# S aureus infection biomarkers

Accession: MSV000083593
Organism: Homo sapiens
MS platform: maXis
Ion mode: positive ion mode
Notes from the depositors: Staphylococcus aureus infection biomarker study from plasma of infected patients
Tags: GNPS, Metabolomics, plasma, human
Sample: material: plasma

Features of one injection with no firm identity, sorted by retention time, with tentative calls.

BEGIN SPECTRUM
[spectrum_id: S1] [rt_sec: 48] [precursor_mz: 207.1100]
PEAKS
91.052	85
105.067	41
115.054	369 (C9H7+ (H9N2NaO2 lost))
116.059	70
117.059	261
118.065	999 (C8H8N+ (CH8NNaO2 lost))
119.068	146
130.064	202
132.080	239 (C9H10N+ (H6NNaO2 lost))
133.085	40
142.064	225
143.071	557
144.079	328 (C8H11NNa+ (CH5NO2 lost))
145.081	97
146.059	544 (C7H9NNaO+ (C2H7NO lost))
147.061	106
159.091	98 (C8H12N2Na+ (CH4O2 lost))
160.078	37
161.074	24
170.060	142
171.065	74
188.069	120
END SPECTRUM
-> Likely N-[3-(2-oxopyrrolidin-1-yl)propyl]acetamide, CC(=O)NCCCN1CCCC1=O (C9H16N2O2, [M+Na]+). Another ion of the same compound would help confirm this. Estimated probability 0.70.

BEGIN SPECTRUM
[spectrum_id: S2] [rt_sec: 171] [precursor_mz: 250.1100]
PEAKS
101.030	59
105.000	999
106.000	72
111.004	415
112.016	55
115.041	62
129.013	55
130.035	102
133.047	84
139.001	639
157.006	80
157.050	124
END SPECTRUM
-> Tentative composition C10H20NO4S+. A better scan would help confirm this. Much of the strong signal is not assigned to this ion.

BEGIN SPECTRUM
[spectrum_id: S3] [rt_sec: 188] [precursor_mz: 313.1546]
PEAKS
103.055	267 (C8H7+)
104.059	63
115.089	49
120.081	999 (C8H10N+)
121.082	80
131.090	59
166.121	92 (C10H16NO+)
210.087	69
224.112	51
227.119	63 (C14H15N2O+ (C4H6O2 lost))
241.127	69
254.110	54
269.130	284 (C16H17N2O2+ (C2H4O lost))
297.119	97
END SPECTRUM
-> [M+H]+ of C18H20N2O3; probably Phe-Phe, NC(Cc1ccccc1)C(=O)NC(Cc1ccccc1)C(=O)O or a near isomer. Likely class: Carboxylic acids and derivatives. Estimated probability 0.84.
Structure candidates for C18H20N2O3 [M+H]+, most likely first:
Phe-Phe, NC(Cc1ccccc1)C(=O)NC(Cc1ccccc1)C(=O)O 84%
other 16%

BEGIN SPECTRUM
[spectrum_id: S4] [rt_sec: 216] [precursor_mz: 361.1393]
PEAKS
204.058	53
211.088	60 (C13H11N2O+)
212.132	88
225.076	152 (C11H13O5+)
225.102	167 (C14H13N2O+)
226.086	65 (C14H12NO2+)
227.077	88
227.119	101 (C14H15N2O+)
239.118	80 (C15H15N2O+)
240.126	200
241.096	76 (C14H13N2O2+)
242.106	179
243.105	75
255.113	358 (C15H15N2O2+)
256.116	127
257.131	89 (C15H17N2O2+)
271.142	107 (C16H19N2O2+ (C2H2O4 lost))
283.105	85
284.114	129 (C13H18NO6+ (C5H3N lost))
299.139	999 (C17H19N2O3+ (CH2O3 lost))
300.142	141
325.114	95
END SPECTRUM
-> C18H21N2O6+; most likely C18H20N2O6 as [M+H]+. No structure assigned. Estimated probability 0.88.

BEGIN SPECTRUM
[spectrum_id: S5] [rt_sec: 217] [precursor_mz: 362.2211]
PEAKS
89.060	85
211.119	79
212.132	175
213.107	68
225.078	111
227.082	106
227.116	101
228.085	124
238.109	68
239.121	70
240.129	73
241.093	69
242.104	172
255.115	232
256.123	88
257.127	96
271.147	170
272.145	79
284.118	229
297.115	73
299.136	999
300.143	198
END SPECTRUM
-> Tentative composition C23H28N3O+. A better scan would help confirm this. Much of the strong signal is not assigned to this ion.

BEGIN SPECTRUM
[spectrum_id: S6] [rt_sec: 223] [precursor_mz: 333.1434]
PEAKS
136.076	474 (C8H10NO+)
146.095	231 (C10H12N+)
147.069	254
148.074	570 (C9H10NO+)
162.090	368 (C10H12NO+)
172.073	245
173.078	246
174.092	999 (C11H12NO+)
186.090	252 (C12H12NO+)
188.069	253 (C11H10NO2+)
188.104	260
189.102	321 (C11H13N2O+)
191.081	767 (C10H11N2O2+)
213.101	231 (C13H13N2O+)
215.118	579 (C13H15N2O+)
216.102	284 (C13H14NO2+)
217.097	269 (C12H13N2O2+)
231.111	239 (C13H15N2O2+)
243.112	495 (C14H15N2O2+ (C3H6O3 lost))
269.125	291
275.102	247 (C14H15N2O4+ (C3H6O lost))
331.209	266
END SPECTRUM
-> Tentative composition C17H21N2O5+. Estimated probability 0.52.

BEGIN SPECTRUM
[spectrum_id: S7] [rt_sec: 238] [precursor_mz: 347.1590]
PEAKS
101.020	33
130.064	31
131.071	55 (C6H11O3+)
146.096	52 (C10H12N+)
174.091	42 (C11H12NO+)
185.106	28
186.114	20
187.122	101 (C12H15N2+)
200.094	19
213.099	40
214.104	24
215.117	999 (C13H15N2O+)
216.120	123
224.091	31
226.108	22
227.121	25
241.132	94 (C15H17N2O+)
246.136	25
247.139	19
269.127	83 (C16H17N2O2+ (C2H6O3 lost))
299.131	26
301.159	34
END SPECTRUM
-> C18H23N2O5+; most likely C18H22N2O5 as [M+H]+. No structure assigned. Estimated probability 0.88.

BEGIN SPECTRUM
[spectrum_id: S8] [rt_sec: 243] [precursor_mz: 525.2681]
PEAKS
145.104	104
147.117	106 (C11H15+)
159.115	139 (C12H15+)
227.181	177 (C17H23+)
251.180	117 (C19H23+)
253.193	349 (C19H25+)
255.210	136 (C19H27+)
267.211	121 (C20H27+)
271.200	109
277.194	110 (C21H25+)
283.205	327 (C20H27O+)
285.222	124 (C20H29O+)
295.205	843 (C21H27O+)
296.207	159
301.214	999 (C20H29O2+)
302.221	176
303.221	95
313.214	789 (C21H29O2+)
314.218	207
319.226	336 (C20H31O3+)
331.226	468 (C21H31O3+)
332.224	106
END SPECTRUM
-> C27H41O10+; most likely C27H40O10 as [M+H]+. No structure assigned. Likely class: Steroids and steroid derivatives. Estimated probability 0.79.
Structure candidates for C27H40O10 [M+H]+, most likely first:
CC12CC(=O)C3C(CCC4CC(O)CCC43C)C1CCC2C(=O)COC1OC(C(=O)O)C(O)C(O)C1O 8%
CC12CC(=O)C3C(CCC4CC(OC5OC(C(=O)O)C(O)C(O)C5O)CCC43C)C1CCC2C(=O)CO 7%
CC12CCC(=O)CC1CCC1C2CCC2(C)C1CCC2(O)C(=O)COC1OC(C(=O)O)C(O)C(O)C1O (in silico) 3%
other 82%

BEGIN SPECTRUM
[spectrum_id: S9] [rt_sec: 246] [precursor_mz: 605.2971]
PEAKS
129.104	38
297.124	206 (C17H17N2O3+)
299.135	58 (C12H19N4O5+)
344.175	70 (C22H22N3O+)
346.192	106 (C22H24N3O+)
347.200	35
360.208	101 (C23H26N3O+)
390.183	184 (C23H24N3O3+)
403.188	41
404.193	168
405.195	37
419.217	120
420.224	81
462.200	635 (C26H28N3O5+)
463.207	592 (C28H31O6+)
464.216	999 (C26H30N3O5+)
465.218	228
466.226	57 (C27H32NO6+)
480.219	48 (C31H30NO4+)
481.226	39
587.287	168 (C33H39N4O6+ (H2O lost))
588.286	66
END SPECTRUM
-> C33H41N4O7+; most likely C33H40N4O7 as [M+H]+. No structure assigned. Likely class: Tetrapyrroles and derivatives. Estimated probability 0.84.

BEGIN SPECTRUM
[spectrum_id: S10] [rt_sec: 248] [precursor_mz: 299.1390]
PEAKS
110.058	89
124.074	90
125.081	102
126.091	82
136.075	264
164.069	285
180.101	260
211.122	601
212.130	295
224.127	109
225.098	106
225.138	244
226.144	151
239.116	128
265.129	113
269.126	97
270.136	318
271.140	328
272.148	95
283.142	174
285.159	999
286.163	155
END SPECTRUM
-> Ion formula C17H19N2O3+; adduct and structure open. A better scan would help confirm this.

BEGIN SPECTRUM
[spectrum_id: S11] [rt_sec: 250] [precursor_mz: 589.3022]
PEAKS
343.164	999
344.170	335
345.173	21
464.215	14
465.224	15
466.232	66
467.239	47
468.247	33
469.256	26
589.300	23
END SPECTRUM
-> Tentatively C=CC1=C(C)C(CC2=NC(=Cc3[nH]c(CC4NC(=O)C(C)=C4CC)c(C)c3CCC(=O)O)C(CCC(=O)O)=C2C)NC1=O (C33H40N4O6, [M+H]+). Likely class: Tetrapyrroles and derivatives. Estimated probability 0.58.
Structure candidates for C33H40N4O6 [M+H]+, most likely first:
C=CC1=C(C)C(CC2=NC(=Cc3[nH]c(CC4NC(=O)C(C)=C4CC)c(C)c3CCC(=O)O)C(CCC(=O)O)=C2C)NC1=O 58%
other 42%

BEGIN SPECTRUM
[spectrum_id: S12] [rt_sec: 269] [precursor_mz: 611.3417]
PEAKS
124.076	45 (C7H10NO+)
164.069	25
180.101	999 (C10H14NO2+)
181.105	144
182.081	38
287.141	27
301.156	88
302.156	30
303.171	278
304.172	66
305.176	14
317.148	24
318.153	12
347.161	12
357.185	13
358.183	41
359.193	46
360.189	14
361.178	17
484.246	24
486.257	19
487.262	12
END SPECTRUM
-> C33H47N4O7+; most likely C33H46N4O7 as [M+H]+. No structure assigned. Likely class: Tetrapyrroles and derivatives. Estimated probability 0.84.

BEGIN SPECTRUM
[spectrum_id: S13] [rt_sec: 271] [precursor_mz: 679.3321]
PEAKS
126.022	191
190.089	94
192.102	999 (C11H14NO2+)
193.104	113
194.120	90
204.101	317
220.096	103
264.086	225
266.101	200
299.137	137
301.154	416
317.185	136
327.172	99
333.146	111
343.161	150
389.167	166
429.166	159
464.286	150
465.282	142
482.289	154
492.248	143
649.250	130
END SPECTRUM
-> Tentative composition C34H48N4NaO9+. Another ion of the same compound would help confirm this. Estimated probability 0.68.

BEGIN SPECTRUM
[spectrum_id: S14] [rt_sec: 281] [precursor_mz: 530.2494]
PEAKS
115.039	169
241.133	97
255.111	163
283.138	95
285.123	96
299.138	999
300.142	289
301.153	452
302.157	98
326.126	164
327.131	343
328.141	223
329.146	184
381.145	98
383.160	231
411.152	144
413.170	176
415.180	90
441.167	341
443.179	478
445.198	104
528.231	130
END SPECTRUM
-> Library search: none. Formula candidates: C25H41NO9P+ 0.13.

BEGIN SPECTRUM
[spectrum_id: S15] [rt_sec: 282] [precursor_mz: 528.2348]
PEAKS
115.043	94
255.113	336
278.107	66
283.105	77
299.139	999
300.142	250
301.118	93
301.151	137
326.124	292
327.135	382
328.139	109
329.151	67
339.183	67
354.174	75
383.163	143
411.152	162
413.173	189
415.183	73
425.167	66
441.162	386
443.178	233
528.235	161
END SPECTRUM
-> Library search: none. Formula candidates: C25H39NO9P+ 0.18.

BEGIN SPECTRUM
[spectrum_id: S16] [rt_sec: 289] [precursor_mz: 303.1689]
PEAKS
148.077	82 (C9H10NO+)
166.086	79 (C9H12NO2+)
174.089	43
180.103	81 (C10H14NO2+)
198.124	52
201.102	51 (C12H13N2O+)
213.101	67 (C13H13N2O+ (C4H10O2 lost))
214.109	49
215.117	315 (C13H15N2O+ (C4H8O2 lost))
215.153	90 (C14H19N2+ (C3H4O3 lost))
216.119	43
226.122	73 (C15H16NO+ (C2H7NO2 lost))
227.120	96 (C14H15N2O+ (C3H8O2 lost))
228.122	79
229.133	105 (C14H17N2O+ (C3H6O2 lost))
230.140	140
231.148	84 (C14H19N2O+ (C3H4O2 lost))
237.101	107 (C15H13N2O+ (C2H10O2 lost))
243.149	999 (C15H19N2O+ (C2H4O2 lost))
244.150	205
274.133	46
303.171	103 (C17H23N2O3+ precursor)
END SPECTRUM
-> [M+H]+ of C17H22N2O3; a weak lead is CCC1=C(C)C(=O)NC1=Cc1[nH]c(C)c(CCC(=O)O)c1C or something close to it. Likely class: Tetrapyrroles and derivatives. Estimated probability 0.51.
Structure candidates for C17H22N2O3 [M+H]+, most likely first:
CCC1=C(C)C(=O)NC1=Cc1[nH]c(C)c(CCC(=O)O)c1C 29%
CCC1=C(CC)C(=Cc2[nH]cc(CCC(=O)O)c2C)NC1=O 5%
CCC1=C(C)C(=O)NC1=Cc1cc(C)c(CCCC(=O)O)[nH]1 4%
other 62%

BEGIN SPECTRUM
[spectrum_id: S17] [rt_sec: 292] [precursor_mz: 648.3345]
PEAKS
192.100	117
234.112	766
235.114	82
236.129	177 (C13H18NO3+)
299.137	569
300.140	74
315.138	105
327.131	65
343.165	52
357.179	81
359.201	88 (C16H32NaO7+)
361.210	52 (C23H30NaO2+)
399.186	99 (C16H31O11+)
427.132	59
427.158	60
445.156	60
472.302	999 (C26H43NNaO5+)
473.306	332
474.327	62
524.275	162
525.283	59
648.337	296 (C32H51NNaO11+ precursor)
END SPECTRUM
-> C32H51NNaO11+; most likely C32H51NO11 as [M+Na]+. No structure assigned. Likely class: Steroids and steroid derivatives. A better scan would help confirm this. Estimated probability 0.89.
Structure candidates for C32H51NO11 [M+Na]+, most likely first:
Glycochenodeoxycholic acid 3-glucuronide, CC(CCC(=O)NCC(=O)O)C1CCC2C3C(O)CC4CC(OC5OC(C(=O)O)C(O)C(O)C5O)CCC4(C)C3CCC12C 21%
CC(CCC(=O)NCC(=O)O)C1CCC2C3CCC4CC(OC5OC(C(=O)O)C(O)C(O)C5O)CCC4(C)C3CC(O)C12C (in silico) 5%
other 74%

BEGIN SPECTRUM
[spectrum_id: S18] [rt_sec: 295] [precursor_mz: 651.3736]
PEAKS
134.096	41
166.086	54
176.105	55
190.084	38
192.101	244
194.116	59
218.110	55
234.111	999
235.113	177
236.125	864
237.129	123
299.135	266 (C11H23O9+)
300.137	43
301.113	40
343.154	50
344.172	54
359.193	144 (C14H31O10+)
360.196	48
361.208	89
427.148	52
473.313	38
475.328	90
END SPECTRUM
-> C33H56NaO11+; most likely C33H56O11 as [M+Na]+. No structure assigned. Likely class: Steroids and steroid derivatives. A better scan would help confirm this. Estimated probability 0.83.

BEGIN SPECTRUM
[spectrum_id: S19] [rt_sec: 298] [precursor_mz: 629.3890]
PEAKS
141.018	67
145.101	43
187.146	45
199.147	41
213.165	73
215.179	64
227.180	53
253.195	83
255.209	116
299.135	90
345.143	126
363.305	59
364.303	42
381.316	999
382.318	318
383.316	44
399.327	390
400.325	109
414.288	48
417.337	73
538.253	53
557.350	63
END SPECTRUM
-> C33H57O11+; most likely C33H56O11 as [M+H]+. No structure assigned. Much of the strong signal is not assigned to this ion.

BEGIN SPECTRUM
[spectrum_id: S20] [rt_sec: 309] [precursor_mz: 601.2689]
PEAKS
243.114	37
271.145	41
285.122	147
286.128	32
297.124	84
299.138	999
300.141	202
301.152	50
303.134	35
311.137	45
313.153	63
331.168	26
344.173	72
390.181	48
404.193	70
418.213	35
445.202	63
446.203	37
476.217	258
477.223	241
478.231	393 (C27H32N3O5+)
479.238	58
END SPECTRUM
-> C33H37N4O7+; most likely C33H36N4O7 as [M+H]+. No structure assigned. Likely class: Tetrapyrroles and derivatives. A better scan would help confirm this. Estimated probability 0.87.
Structure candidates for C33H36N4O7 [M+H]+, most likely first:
C=CC1=C(C)C(=Cc2[nH]c(Cc3[nH]c(C=C4NC(=O)C(C)=C4C=C)c(C)c3CCC(=O)O)c(CCC(=O)O)c2C)[NH+]([O-])C1=O 4%
C=CC1=C(C)C(=Cc2[nH]c(Cc3[nH]c(C4OC45NC(=O)C(C)=C5C=C)c(C)c3CCC(=O)O)c(CCC(=O)O)c2C)NC1=O 3%
C=CC1=C(C)C(=Cc2[nH]c(Cc3[nH]c(C=C4NC(=O)C(C)=C4C4CO4)c(C)c3CCC(=O)O)c(CCC(=O)O)c2C)NC1=O (in silico) 3%
other 90%

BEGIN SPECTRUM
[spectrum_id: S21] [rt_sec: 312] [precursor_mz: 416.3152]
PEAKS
105.070	268 (C8H9+)
107.085	517 (C8H11+)
119.086	303 (C9H11+)
133.102	464 (C10H13+)
135.115	572 (C10H15+)
145.102	287 (C11H13+)
147.115	523 (C11H15+)
149.132	418 (C11H17+)
159.116	410 (C12H15+)
161.132	493 (C12H17+)
173.132	305 (C13H17+)
175.148	289 (C13H19+)
187.148	365 (C14H19+)
199.146	277 (C15H19+)
201.162	573 (C15H21+)
213.164	626 (C16H21+)
215.179	602 (C16H23+)
227.180	435 (C17H23+)
229.192	454
241.197	412 (C18H25+)
323.273	999 (C24H35+ (C2H7NO3 lost))
341.283	733 (C24H37O+ (C2H5NO2 lost))
END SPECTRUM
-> [M+H-H2O]+ of C26H43NO4; probably Glycolithocholic acid, CC(CCC(=O)NCC(=O)O)C1CCC2C3CCC4CC(O)CCC4(C)C3CCC12C or a near isomer. Likely class: Steroids and steroid derivatives. Estimated probability 0.82.
Structure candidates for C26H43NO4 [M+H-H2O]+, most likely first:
Glycolithocholic acid, CC(CCC(=O)NCC(=O)O)C1CCC2C3CCC4CC(O)CCC4(C)C3CCC12C 22%
other 78%

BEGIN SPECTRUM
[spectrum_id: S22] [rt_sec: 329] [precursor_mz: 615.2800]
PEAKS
180.105	31
202.085	17
243.113	111 (C14H15N2O2+)
244.113	25
255.112	44
257.128	20
271.144	23
284.112	17
285.124	275
286.125	38
287.132	25
299.138	999
300.142	245
301.147	40
313.154	59
315.129	13
317.150	99
318.152	29
365.317	14
383.329	15
613.302	21
615.281	16 (C34H39N4O7+ precursor)
END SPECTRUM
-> Tentative composition C34H39N4O7+. Estimated probability 0.62.
